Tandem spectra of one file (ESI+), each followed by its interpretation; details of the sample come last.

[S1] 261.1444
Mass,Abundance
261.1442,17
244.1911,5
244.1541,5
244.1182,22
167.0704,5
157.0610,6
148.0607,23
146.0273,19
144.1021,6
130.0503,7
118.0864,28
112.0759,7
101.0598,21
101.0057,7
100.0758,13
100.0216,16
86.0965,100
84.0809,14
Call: Precursor loses NH3 to 244.1182. [M+H]+ of C11H20N2O5; a weak lead is Leu-Glu, CC(C)CC(N)C(=O)NC(CCC(=O)O)C(=O)O or something close to it. Likely class: Carboxylic acids and derivatives. tR 0.4 min.

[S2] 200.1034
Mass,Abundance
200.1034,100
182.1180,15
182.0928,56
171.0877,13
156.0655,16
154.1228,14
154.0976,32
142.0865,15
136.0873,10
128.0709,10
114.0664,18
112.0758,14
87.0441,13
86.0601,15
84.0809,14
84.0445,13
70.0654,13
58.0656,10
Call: Precursor loses H2O to 182.0928, CH2O2 to 154.0976, CH2O2 + H2O to 136.0873. Tentative composition C8H14N3O3+. tR 0.4 min.

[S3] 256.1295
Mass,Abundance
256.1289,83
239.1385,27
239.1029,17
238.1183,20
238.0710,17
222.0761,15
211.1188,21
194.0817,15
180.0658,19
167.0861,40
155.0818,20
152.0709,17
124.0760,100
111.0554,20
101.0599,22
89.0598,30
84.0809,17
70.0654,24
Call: Precursor loses NH3 to 239.1029, H2O to 238.1183. Tentative composition C11H18N3O4+. tR 0.4 min.

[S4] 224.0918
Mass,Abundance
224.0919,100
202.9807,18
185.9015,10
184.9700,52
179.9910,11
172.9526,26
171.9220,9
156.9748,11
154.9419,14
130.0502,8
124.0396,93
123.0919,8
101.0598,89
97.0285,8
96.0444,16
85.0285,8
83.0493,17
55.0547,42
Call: Composition C11H14NO4+; not identified further. This scan alone may not settle the call. tR 0.3 min.

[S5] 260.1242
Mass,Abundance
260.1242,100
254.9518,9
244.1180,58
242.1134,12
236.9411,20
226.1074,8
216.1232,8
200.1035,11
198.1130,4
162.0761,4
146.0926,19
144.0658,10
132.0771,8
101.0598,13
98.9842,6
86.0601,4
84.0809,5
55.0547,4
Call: Precursor loses H2O to 242.1134, C2H4O2 to 200.1035. Fragments: 146.0926 C5H12N3O2+, 101.0598 C5H9O2+. Tentative composition C10H18N3O5+. tR 0.3 min.

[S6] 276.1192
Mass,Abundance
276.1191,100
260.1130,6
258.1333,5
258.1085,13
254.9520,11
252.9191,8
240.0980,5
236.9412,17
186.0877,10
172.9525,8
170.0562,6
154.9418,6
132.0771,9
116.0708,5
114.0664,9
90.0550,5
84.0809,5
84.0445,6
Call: Precursor loses H2O to 258.1085, 2 H2O to 240.0980, C6H10O5 to 114.0664. Tentative composition C10H18N3O6+. Likely class: Carboxylic acids and derivatives. This scan alone may not settle the call. tR 0.3 min.

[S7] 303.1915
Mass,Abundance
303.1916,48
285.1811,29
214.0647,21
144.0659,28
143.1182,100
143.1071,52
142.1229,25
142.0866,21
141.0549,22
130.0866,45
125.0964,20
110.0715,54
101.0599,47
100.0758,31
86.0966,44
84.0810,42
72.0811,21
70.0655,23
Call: Precursor loses H2O to 285.1811. Likely formula C14H26N2O5 ([M+H]+, ion C14H27N2O5+). tR 0.5 min.

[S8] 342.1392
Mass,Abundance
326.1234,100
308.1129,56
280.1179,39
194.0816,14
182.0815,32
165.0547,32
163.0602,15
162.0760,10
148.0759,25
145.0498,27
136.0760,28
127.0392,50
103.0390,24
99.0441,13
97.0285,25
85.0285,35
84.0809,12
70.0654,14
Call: Precursor loses C6H12O6 to 162.0760. Composition C12H24NO10+; not identified further. This scan alone may not settle the call. tR 0.3 min.

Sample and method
Species: Homo sapiens
Mass spectrometer: Q Exactive
Study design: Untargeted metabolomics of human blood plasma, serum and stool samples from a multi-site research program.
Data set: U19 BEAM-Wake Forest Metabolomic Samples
